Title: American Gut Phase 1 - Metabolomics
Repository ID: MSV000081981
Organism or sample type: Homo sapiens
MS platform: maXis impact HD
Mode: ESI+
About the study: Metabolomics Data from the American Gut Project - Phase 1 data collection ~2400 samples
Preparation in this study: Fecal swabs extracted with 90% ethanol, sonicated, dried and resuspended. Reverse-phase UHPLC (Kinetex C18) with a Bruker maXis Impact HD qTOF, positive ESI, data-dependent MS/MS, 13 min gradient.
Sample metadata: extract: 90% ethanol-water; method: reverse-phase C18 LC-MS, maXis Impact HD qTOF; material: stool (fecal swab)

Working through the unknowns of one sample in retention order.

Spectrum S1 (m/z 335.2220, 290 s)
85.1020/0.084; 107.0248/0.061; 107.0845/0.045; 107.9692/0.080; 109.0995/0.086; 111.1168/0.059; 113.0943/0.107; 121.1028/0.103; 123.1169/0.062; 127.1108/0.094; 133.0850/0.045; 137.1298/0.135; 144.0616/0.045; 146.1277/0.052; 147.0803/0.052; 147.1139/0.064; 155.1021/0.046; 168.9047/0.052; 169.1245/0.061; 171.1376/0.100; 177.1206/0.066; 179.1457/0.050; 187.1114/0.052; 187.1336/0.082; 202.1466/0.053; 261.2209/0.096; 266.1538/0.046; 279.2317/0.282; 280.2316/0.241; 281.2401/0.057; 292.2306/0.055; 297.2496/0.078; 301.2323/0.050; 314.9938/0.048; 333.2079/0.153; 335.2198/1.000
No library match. No confident formula. Losses from the precursor: C2H2O3 to 261.2209. Small ions: 123.1169 C9H15+, 111.1168 C8H15+, 85.1020 C6H13+.

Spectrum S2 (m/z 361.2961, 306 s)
83.0477/0.056; 91.0533/0.074; 95.0860/0.128 = C7H11+; 109.0637/0.058; 109.1007/0.171 = C8H13+; 113.0650/0.089; 121.1030/0.155; 135.1208/0.062; 137.1312/0.136; 138.1217/0.062; 139.1117/0.175 = C9H15O+; 142.0714/0.062; 149.1322/0.099 = C11H17+; 162.1360/0.058; 167.1394/0.054; 170.1112/0.054; 195.1452/0.058; 233.1417/0.070; 243.2117/0.085 = C18H27+; 248.2503/0.076; 261.2206/0.264; 262.1790/0.078; 262.2192/0.060; 279.2339/1.000 = C18H31O2+; 280.2374/0.157; 289.0033/0.058; 297.2423/0.186 = C18H33O3+; 300.2938/0.056; 307.6841/0.054; 321.0057/0.060; 342.2676/0.058; 343.2249/0.054; 343.2799/0.093; 344.2760/0.054; 353.7041/0.091; 361.2978/0.052 = C20H41O5+ (precursor)
Best ion formula, uncertain: C20H41O5+.
Chance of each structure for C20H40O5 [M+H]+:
- 0.20 ethyl 9,10,18-trihydroxyoctadecanoate, CCOC(=O)CCCCCCCC(O)C(O)CCCCCCCCO
- 0.16 12-ethoxy-9,13-dihydroxyoctadecanoic acid, CCCCCC(O)C(CCC(O)CCCCCCCC(=O)O)OCC
- 0.05 ethyl 9,10,12-trihydroxyoctadecanoate, CCCCCCC(O)CC(O)C(O)CCCCCCCC(=O)OCC
- 0.59 not listed

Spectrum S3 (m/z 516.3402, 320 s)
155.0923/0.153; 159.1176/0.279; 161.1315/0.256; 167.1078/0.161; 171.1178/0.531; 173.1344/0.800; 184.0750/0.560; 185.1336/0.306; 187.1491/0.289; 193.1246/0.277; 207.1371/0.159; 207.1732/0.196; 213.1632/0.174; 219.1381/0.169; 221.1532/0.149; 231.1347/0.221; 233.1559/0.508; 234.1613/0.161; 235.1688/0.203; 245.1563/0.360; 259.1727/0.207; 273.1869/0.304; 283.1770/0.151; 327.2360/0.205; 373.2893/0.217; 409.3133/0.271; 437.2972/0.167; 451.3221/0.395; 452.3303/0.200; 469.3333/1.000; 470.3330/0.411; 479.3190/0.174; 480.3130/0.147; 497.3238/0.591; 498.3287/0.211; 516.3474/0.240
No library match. No confident formula. Small ions: 171.1178 C13H15+, 167.1078 C10H15O2+, 159.1176 C12H15+.
